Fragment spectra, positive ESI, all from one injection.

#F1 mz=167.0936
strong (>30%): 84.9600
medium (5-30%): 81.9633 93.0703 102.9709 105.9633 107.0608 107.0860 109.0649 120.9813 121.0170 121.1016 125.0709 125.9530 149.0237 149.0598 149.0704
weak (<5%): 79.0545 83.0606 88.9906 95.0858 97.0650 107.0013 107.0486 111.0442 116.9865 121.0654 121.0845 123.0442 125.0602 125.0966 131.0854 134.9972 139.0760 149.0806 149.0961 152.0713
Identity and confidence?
Fragments with one fitting formula: 125.0709 C6H9N2O+, 121.1016 C9H13+, 109.0649 C7H9O+, 107.0860 C8H11+, 107.0608 C6H7N2+, 93.0703 C7H9+. Formula: undetermined. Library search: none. Elutes at 8.4 min.

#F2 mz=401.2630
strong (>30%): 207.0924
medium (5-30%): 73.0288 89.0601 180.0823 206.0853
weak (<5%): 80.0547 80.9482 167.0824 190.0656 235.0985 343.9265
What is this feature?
Fragments with one fitting formula: 89.0601 C4H9O2+, 73.0288 C3H5O2+. Formula: undetermined. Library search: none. Elutes at 11.6 min.

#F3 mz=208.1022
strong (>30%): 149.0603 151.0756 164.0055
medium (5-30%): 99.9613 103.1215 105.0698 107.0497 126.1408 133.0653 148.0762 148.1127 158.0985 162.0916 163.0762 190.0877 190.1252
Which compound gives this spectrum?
Fragments with one fitting formula: 148.1127 C10H14N+. Formula: undetermined. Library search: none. Elutes at 7.1 min.

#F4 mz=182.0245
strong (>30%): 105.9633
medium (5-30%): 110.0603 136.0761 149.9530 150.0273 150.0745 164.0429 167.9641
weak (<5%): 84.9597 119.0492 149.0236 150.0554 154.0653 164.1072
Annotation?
Formula: undetermined. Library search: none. Elutes at 10.6 min.

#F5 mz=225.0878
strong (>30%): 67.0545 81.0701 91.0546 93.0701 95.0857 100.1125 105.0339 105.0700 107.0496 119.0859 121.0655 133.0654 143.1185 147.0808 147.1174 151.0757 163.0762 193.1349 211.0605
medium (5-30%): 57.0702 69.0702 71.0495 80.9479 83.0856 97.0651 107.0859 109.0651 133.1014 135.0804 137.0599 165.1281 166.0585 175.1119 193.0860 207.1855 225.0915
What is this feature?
Fragments with one fitting formula: 151.0757 C9H11O2+, 135.0804 C9H11O+, 133.1014 C10H13+, 121.0655 C8H9O+, 119.0859 C9H11+, 109.0651 C7H9O+, 107.0859 C8H11+, 107.0496 C7H7O+, 105.0700 C8H9+, 97.0651 C6H9O+, 95.0857 C7H11+, 93.0701 C7H9+, 91.0546 C7H7+, 83.0856 C6H11+, 81.0701 C6H9+, 71.0495 C4H7O+, 69.0702 C5H9+, 67.0545 C5H7+, 57.0702 C4H9+. Formula: undetermined. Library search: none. Elutes at 14.3 min.

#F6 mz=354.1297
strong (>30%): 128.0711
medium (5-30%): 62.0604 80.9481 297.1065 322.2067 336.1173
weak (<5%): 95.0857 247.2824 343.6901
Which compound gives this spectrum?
Fragments with one fitting formula: 128.0711 C6H10NO2+, 62.0604 C2H8NO+. Tentative formulas, best first: C15H20N3O7+ 0.12. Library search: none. Elutes at 15.0 min.

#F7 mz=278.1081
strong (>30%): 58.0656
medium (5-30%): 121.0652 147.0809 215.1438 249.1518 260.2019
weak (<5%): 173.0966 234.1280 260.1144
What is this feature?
Fragments with one fitting formula: 58.0656 C3H8N+. Formula: undetermined. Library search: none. Elutes at 12.8 min.

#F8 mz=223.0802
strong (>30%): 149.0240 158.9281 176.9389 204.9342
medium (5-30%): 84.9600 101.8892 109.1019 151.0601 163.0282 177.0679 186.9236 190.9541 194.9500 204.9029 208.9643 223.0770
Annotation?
Likely inorganic or metal-containing ion. Elutes at 4.1 min.

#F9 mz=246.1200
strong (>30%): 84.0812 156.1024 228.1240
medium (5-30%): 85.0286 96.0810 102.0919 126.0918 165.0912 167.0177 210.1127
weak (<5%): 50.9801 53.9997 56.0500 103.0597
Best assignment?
Fragments with one fitting formula: 156.1024 C8H14NO2+, 126.0918 C7H12NO+, 102.0919 C5H12NO+, 96.0810 C6H10N+, 85.0286 C4H5O2+, 84.0812 C5H10N+. Formula: undetermined. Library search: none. Elutes at 7.8 min.

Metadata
MS platform: Q Exactive
Preparation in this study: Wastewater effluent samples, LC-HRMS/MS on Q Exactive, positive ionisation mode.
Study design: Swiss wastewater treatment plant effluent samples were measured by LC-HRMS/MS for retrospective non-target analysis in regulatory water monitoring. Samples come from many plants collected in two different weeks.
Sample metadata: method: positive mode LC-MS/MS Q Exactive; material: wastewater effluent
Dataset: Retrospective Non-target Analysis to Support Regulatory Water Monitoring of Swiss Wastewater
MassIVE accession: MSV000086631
